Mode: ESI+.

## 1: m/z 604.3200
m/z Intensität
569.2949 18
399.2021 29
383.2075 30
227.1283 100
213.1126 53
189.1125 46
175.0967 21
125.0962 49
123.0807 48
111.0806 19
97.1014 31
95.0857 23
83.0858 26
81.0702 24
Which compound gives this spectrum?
Small ions: 97.1014 C7H13+, 95.0857 C7H11+, 83.0858 C6H11+, 81.0702 C6H9+. No confident formula. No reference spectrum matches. Retention time: 277 s.

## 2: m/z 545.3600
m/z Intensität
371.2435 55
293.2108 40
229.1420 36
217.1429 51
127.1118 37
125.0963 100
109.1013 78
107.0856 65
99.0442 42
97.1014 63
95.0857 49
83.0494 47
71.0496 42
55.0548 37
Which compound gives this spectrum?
Small ions: 109.1013 C8H13+, 107.0856 C8H11+, 97.1014 C7H13+, 95.0857 C7H11+, 71.0496 C4H7O+, 55.0548 C4H7+. Ranked ion formulas (unconfirmed): C31H49N2O6+, score 0.17. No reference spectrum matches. Retention time: 279 s.

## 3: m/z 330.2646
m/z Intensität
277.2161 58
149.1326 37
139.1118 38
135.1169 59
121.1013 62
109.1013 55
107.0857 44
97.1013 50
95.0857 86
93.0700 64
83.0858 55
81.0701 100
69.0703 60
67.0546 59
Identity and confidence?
Likely formula C18H32O4 ([M+NH4]+, ion C18H36NO4+). Retention time: 294 s.
Peak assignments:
- 67.0546 = C5H7+
- 69.0703 = C5H9+
- 81.0701 = C6H9+
- 83.0858 = C6H11+
- 93.0700 = C7H9+
- 95.0857 = C7H11+
- 97.1013 = C7H13+
- 107.0857 = C8H11+
- 109.1013 = C8H13+
- 139.1118 = C9H15O+
- 149.1326 = C11H17+
- 277.2161 = C18H29O2+ (loss of 2 H2O + NH3)

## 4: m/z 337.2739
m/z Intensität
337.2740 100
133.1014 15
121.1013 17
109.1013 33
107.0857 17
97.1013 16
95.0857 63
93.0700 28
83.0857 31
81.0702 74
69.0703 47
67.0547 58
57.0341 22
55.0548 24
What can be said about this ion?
Likely the lipid MG 18:2 (C21H38O4, [M+H-H2O]+). Retention time: 295 s.
Peak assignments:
- 55.0548 = C4H7+
- 57.0341 = C3H5O+
- 67.0547 = C5H7+
- 69.0703 = C5H9+
- 81.0702 = C6H9+
- 83.0857 = C6H11+
- 93.0700 = C7H9+
- 95.0857 = C7H11+
- 97.1013 = C7H13+
- 107.0857 = C8H11+
- 109.1013 = C8H13+
- 337.2740 = precursor

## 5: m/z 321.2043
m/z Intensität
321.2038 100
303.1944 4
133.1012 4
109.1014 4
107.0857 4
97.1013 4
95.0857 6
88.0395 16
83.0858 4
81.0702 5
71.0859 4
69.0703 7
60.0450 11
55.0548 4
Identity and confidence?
Mass differences fit H2O to 303.1944. Small ions: 109.1014 C8H13+, 107.0857 C8H11+, 97.1013 C7H13+, 95.0857 C7H11+, 88.0395 C3H6NO2+, 83.0858 C6H11+, 81.0702 C6H9+, 71.0859 C5H11+, 69.0703 C5H9+, 60.0450 C2H6NO+, 55.0548 C4H7+. No confident formula. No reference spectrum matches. Retention time: 295 s.

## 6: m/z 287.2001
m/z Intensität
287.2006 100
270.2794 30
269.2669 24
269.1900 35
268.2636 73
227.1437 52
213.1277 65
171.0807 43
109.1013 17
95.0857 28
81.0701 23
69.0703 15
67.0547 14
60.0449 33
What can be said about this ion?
Likely formula C19H26O2 ([M+H]+, ion C19H27O2+). Retention time: 298 s.
Chance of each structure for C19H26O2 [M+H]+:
- 1,12-dihydroxy-20-norabieta-5(10),8,11,13-tetraene, CC(C)c1cc2c(cc1O)C1=C(CC2)C(C)(C)CCC1O (9%)
- COc1cc2c(cc1C(C)C)C=C1C(C)(O)CCCC12C (4%)
- none of these (87%)
Peak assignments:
- 67.0547 = C5H7+
- 69.0703 = C5H9+
- 81.0701 = C6H9+
- 95.0857 = C7H11+
- 109.1013 = C8H13+
- 171.0807 = C12H11O+
- 213.1277 = C15H17O+ (loss of C4H10O)
- 227.1437 = C16H19O+ (loss of C3H8O)
- 269.1900 = C19H25O+ (loss of H2O)
- 287.2006 = precursor

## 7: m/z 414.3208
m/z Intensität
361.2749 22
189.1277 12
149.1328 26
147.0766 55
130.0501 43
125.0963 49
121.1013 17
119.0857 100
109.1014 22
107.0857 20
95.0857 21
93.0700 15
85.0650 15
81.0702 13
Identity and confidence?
Ion formula C23H44NO5+; adduct and structure open. This scan alone may not settle the call. Retention time: 299 s.
Peak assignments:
- 81.0702 = C6H9+
- 85.0650 = C5H9O+
- 93.0700 = C7H9+
- 95.0857 = C7H11+
- 107.0857 = C8H11+
- 109.1014 = C8H13+
- 119.0857 = C9H11+
- 130.0501 = C5H8NO3+
- 149.1328 = C11H17+
- 189.1277 = C13H17O+
- 361.2749 = C23H37O3+ (loss of 2 H2O + NH3)

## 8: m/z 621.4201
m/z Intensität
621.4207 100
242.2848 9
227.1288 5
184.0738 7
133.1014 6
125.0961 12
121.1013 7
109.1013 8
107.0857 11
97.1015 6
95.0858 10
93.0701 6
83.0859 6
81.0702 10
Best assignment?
Small ions: 109.1013 C8H13+, 107.0857 C8H11+, 97.1015 C7H13+, 95.0858 C7H11+, 93.0701 C7H9+, 83.0859 C6H11+, 81.0702 C6H9+. Ranked ion formulas (unconfirmed): C32H61O11+, score 0.49. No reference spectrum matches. Retention time: 310 s.

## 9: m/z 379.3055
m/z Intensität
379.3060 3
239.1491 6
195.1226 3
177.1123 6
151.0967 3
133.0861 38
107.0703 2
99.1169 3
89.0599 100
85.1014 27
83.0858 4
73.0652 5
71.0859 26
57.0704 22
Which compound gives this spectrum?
Tentatively 2-[2-[2-[2-(2-decoxyethoxy)ethoxy]ethoxy]ethoxy]ethanol, CCCCCCCCCCOCCOCCOCCOCCOCCO or a related isomer (C20H42O6, [M+H]+). Retention time: 313 s.
Chance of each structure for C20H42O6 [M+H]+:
- 2-[2-[2-[2-(2-decoxyethoxy)ethoxy]ethoxy]ethoxy]ethanol, CCCCCCCCCCOCCOCCOCCOCCOCCO (63%)
- CCCCCCC(C)CCOCCOCCOCCOCCOCCO (3%)
- none of these (34%)
Peak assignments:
- 57.0704 = C4H9+
- 71.0859 = C5H11+
- 73.0652 = C4H9O+
- 85.1014 = C6H13+
- 89.0599 = C4H9O2+
- 177.1123 = C8H17O4+
- 239.1491 = C10H23O6+
- 379.3060 = precursor

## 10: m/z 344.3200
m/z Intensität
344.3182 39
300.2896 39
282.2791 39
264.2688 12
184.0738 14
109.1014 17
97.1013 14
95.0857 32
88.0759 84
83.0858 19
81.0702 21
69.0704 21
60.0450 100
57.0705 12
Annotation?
Small ions: 109.1014 C8H13+, 97.1013 C7H13+, 95.0857 C7H11+, 88.0759 C4H10NO+, 83.0858 C6H11+, 81.0702 C6H9+, 69.0704 C5H9+, 60.0450 C2H6NO+, 57.0705 C4H9+. No confident formula. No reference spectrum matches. Retention time: 314 s.

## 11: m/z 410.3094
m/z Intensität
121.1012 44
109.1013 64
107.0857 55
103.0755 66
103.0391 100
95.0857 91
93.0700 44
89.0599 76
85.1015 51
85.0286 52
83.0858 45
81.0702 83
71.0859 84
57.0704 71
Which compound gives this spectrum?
Likely formula C20H40O7 ([M+NH4]+, ion C20H44NO7+). This scan alone may not settle the call. Retention time: 315 s.
Chance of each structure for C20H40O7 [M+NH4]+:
- 2-[2-[2-[2-(2-decoxyethoxy)ethoxy]ethoxy]ethoxy]acetic acid, CCCCCCCCCCOCCOCCOCCOCCOCC(=O)O (22%)
- none of these (78%)
Peak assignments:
- 57.0704 = C4H9+
- 71.0859 = C5H11+
- 81.0702 = C6H9+
- 83.0858 = C6H11+
- 85.0286 = C4H5O2+
- 85.1015 = C6H13+
- 89.0599 = C4H9O2+
- 93.0700 = C7H9+
- 95.0857 = C7H11+
- 103.0391 = C4H7O3+
- 103.0755 = C5H11O2+
- 107.0857 = C8H11+
- 109.1013 = C8H13+

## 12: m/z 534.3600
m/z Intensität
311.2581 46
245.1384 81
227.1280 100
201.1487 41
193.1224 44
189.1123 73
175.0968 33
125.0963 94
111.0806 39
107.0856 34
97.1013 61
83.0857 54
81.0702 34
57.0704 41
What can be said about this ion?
Likely formula C27H48O9 ([M+NH4]+, ion C27H52NO9+). This scan alone may not settle the call. Retention time: 315 s.
Peak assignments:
- 57.0704 = C4H9+
- 81.0702 = C6H9+
- 83.0857 = C6H11+
- 97.1013 = C7H13+
- 107.0856 = C8H11+
- 111.0806 = C7H11O+
- 175.0968 = C8H15O4+
- 189.1123 = C9H17O4+
- 193.1224 = C12H17O2+
- 201.1487 = C11H21O3+
- 227.1280 = C12H19O4+
- 245.1384 = C12H21O5+
- 311.2581 = C19H35O3+

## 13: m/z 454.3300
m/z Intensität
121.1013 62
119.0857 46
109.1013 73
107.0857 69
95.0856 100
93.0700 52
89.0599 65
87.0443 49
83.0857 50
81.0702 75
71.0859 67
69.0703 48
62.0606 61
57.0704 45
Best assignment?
Small ions: 119.0857 C9H11+, 109.1013 C8H13+, 107.0857 C8H11+, 95.0856 C7H11+, 93.0700 C7H9+, 89.0599 C4H9O2+, 87.0443 C4H7O2+, 83.0857 C6H11+, 81.0702 C6H9+, 71.0859 C5H11+, 69.0703 C5H9+, 62.0606 C2H8NO+, 57.0704 C4H9+. Often a marker: 89.0599 (polyethylene glycol unit); isomers are possible. Ranked ion formulas (unconfirmed): C22H49NO6P+, score 0.18. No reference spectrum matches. Retention time: 316 s.

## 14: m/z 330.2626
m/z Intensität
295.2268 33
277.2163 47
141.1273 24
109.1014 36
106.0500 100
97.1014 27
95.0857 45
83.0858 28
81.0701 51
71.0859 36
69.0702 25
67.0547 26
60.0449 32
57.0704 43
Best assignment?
Ion formula C18H36NO4+; adduct and structure open. This scan alone may not settle the call. Retention time: 317 s.
Peak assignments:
- 57.0704 = C4H9+
- 67.0547 = C5H7+
- 69.0702 = C5H9+
- 71.0859 = C5H11+
- 81.0701 = C6H9+
- 83.0858 = C6H11+
- 95.0857 = C7H11+
- 97.1014 = C7H13+
- 109.1014 = C8H13+
- 141.1273 = C9H17O+
- 277.2163 = C18H29O2+ (loss of 2 H2O + NH3)
- 295.2268 = C18H31O3+ (loss of H2O + NH3)

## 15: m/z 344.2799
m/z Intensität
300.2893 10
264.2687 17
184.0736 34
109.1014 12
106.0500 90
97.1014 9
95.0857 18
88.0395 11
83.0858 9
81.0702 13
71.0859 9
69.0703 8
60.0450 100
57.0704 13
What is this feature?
Small ions: 109.1014 C8H13+, 106.0500 C3H8NO3+, 97.1014 C7H13+, 95.0857 C7H11+, 88.0395 C3H6NO2+, 83.0858 C6H11+, 81.0702 C6H9+, 71.0859 C5H11+, 69.0703 C5H9+, 60.0450 C2H6NO+, 57.0704 C4H9+. No confident formula. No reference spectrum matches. Retention time: 324 s.

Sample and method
Sample origin: Homo sapiens
MS platform: Q Exactive
Study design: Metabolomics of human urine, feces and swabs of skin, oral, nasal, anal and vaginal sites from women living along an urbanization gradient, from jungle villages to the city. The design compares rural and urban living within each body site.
Clinical group: healthy
Extract: ethanol-water (9:1)
Method: C18 positive ESI, Q Exactive
Material: vagina
Dataset: Amerindians UrbanizationGradient
MassIVE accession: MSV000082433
